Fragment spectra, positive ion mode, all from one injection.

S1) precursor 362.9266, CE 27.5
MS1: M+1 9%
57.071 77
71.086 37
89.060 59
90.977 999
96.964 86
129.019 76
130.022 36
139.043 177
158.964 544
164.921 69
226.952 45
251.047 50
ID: Probably not a sample metabolite as such: salt cluster ion, C5H5O10Na6+. Retention time: 754 s.

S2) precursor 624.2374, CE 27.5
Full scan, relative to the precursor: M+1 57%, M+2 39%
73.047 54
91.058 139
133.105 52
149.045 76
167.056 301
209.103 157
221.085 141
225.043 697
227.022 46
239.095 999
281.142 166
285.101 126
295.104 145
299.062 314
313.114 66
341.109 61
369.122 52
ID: Likely siloxane background ion. Retention time: 756 s.

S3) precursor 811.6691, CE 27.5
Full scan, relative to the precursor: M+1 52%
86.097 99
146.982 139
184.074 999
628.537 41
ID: Probably SM 42:3;O2, C47H91N2O6P, as [M+H]+. Retention time: 758 s.
Assigned peaks: 86.097: C5H12N+; 184.074: C5H15NO4P+

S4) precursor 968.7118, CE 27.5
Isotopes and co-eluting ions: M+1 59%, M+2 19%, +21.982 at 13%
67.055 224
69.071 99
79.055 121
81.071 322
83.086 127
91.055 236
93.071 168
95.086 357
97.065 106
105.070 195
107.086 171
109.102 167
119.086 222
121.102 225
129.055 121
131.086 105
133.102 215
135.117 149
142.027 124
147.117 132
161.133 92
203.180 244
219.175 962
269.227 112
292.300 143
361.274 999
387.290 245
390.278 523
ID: Low-mass fragments fit 161.133 C12H17+, 147.117 C11H15+, 135.117 C10H15+, 133.102 C10H13+, 131.086 C10H11+, 129.055 C6H9O3+, 121.102 C9H13+, 119.086 C9H11+, 109.102 C8H13+, 107.086 C8H11+, 105.070 C8H9+, 97.065 C6H9O+, 95.086 C7H11+, 93.071 C7H9+, 91.055 C7H7+, 83.086 C6H11+, 81.071 C6H9+, 79.055 C6H7+, 69.071 C5H9+, 67.055 C5H7+. No formula scored well. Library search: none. Retention time: 759 s.

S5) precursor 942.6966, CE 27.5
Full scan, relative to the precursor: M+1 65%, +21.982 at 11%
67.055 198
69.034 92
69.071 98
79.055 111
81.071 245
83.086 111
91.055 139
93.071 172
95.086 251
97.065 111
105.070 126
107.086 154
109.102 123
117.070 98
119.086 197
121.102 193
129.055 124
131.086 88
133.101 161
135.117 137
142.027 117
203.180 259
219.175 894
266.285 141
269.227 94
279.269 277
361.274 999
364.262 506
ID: Low-mass fragments fit 135.117 C10H15+, 133.101 C10H13+, 131.086 C10H11+, 129.055 C6H9O3+, 121.102 C9H13+, 119.086 C9H11+, 117.070 C9H9+, 109.102 C8H13+, 107.086 C8H11+, 105.070 C8H9+, 97.065 C6H9O+, 95.086 C7H11+, 93.071 C7H9+, 91.055 C7H7+, 83.086 C6H11+, 81.071 C6H9+, 79.055 C6H7+, 69.071 C5H9+, 69.034 C4H5O+, 67.055 C5H7+. No formula scored well. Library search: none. Retention time: 759 s.

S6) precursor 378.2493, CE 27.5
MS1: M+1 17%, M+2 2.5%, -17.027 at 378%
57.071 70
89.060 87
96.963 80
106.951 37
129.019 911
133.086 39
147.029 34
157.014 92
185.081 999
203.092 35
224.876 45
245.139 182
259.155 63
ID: Likely Tributyl citrate, CCCCOC(=O)CC(O)(CC(=O)OCCCC)C(=O)OCCCC (C18H32O7, [M+NH4]+). Retention time: 760 s.
Ranked candidates for C18H32O7 [M+NH4]+: Tributyl citrate, CCCCOC(=O)CC(O)(CC(=O)OCCCC)C(=O)OCCCC 72%; tris(2-methylpropyl) 2-hydroxypropane-1,2,3-tricarboxylate, CC(C)COC(=O)CC(O)(CC(=O)OCC(C)C)C(=O)OCC(C)C 5%; dibutyl 2-(1-butylperoxyethenyl)-2-hydroxybutanedioate, C=C(OOCCCC)C(O)(CC(=O)OCCCC)C(=O)OCCCC 3%; none of these 20%
Assigned peaks: 57.071: C4H9+ (*CCCC); 89.060: C4H9O2+; 129.019: C5H5O4+; 157.014: C6H5O5+; 185.081: C9H13O4+; 245.139: C12H21O5+ (*C(O)(CC(=O)OCCCC)C(=O)OCCCC); 259.155: C13H23O5+

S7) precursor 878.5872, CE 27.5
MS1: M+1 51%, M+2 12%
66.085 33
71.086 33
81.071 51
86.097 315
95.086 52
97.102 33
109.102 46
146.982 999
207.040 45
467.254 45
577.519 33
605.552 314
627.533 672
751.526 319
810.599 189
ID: Ion formula probably C47H86NNaO10P+. Another ion of the same compound would help confirm this. Retention time: 760 s.
Assigned peaks: 81.071: C6H9+; 86.097: C5H12N+; 95.086: C7H11+; 109.102: C8H13+; 146.982: C2H5NaO4P+; 207.040: C5H13NaO5P+; 627.533: C39H72NaO4+

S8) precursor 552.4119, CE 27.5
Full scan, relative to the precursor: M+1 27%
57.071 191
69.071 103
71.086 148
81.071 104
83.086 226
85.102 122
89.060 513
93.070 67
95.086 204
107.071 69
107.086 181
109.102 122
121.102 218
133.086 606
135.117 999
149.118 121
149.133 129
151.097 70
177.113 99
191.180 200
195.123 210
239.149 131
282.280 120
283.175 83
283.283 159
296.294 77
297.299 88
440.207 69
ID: Ion formula probably C28H58NO9+. Retention time: 761 s.
Assigned peaks: 57.071: C4H9+; 69.071: C5H9+; 71.086: C5H11+; 81.071: C6H9+; 83.086: C6H11+; 85.102: C6H13+; 89.060: C4H9O2+; 93.070: C7H9+; 95.086: C7H11+; 107.071: C4H11O3+; 107.086: C8H11+; 109.102: C8H13+; 121.102: C9H13+; 133.086: C6H13O3+; 135.117: C10H15+; 149.118: C7H17O3+; 149.133: C11H17+; 151.097: C6H15O4+; 177.113: C8H17O4+; 191.180: C14H23+; 195.123: C8H19O5+; 239.149: C10H23O6+; 282.280: C18H36NO+; 283.175: C12H27O7+

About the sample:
Species: Homo sapiens
Acquired on: Thermo Q Exactive Orbitrap
Study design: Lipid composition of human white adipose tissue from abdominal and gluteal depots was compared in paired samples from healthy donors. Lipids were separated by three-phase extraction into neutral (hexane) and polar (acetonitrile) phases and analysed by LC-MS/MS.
Material: adipose tissue
Clinical group: healthy
Extract: acetonitrile phase (polar lipids)
This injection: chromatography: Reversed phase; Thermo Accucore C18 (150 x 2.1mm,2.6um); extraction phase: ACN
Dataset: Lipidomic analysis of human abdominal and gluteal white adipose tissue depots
